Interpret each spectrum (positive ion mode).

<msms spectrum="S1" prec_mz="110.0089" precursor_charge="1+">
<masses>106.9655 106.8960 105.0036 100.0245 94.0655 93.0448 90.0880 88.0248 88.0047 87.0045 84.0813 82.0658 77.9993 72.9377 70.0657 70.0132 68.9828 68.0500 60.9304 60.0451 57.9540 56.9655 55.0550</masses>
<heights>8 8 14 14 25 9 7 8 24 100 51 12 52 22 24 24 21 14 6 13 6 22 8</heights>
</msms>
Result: Reads as magnesium adduct ion (MgC3H4NO2+). This scan alone may not settle the call. Confidence 0.92. tR 593 s.

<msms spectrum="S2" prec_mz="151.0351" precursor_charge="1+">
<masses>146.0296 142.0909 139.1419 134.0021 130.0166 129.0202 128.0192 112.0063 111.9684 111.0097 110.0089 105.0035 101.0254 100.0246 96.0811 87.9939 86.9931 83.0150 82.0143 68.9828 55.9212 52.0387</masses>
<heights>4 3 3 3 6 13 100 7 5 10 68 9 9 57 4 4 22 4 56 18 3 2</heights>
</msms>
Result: Reads as magnesium adduct ion (MgC5H7N2O2+). Confidence 0.79. tR 594 s.

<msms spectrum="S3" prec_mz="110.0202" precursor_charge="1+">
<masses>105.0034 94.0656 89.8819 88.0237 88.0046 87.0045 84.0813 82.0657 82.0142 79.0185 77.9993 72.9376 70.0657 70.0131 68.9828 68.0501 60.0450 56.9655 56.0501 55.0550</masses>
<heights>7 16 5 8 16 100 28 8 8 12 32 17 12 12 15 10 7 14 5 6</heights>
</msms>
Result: Reads as magnesium adduct ion (MgC2H4N3O+). This scan alone may not settle the call. Confidence 0.89. tR 598 s.

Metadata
Mass spectrometer: Q Exactive
Study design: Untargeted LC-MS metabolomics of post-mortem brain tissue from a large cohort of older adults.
Sample metadata: run type: blank
Title: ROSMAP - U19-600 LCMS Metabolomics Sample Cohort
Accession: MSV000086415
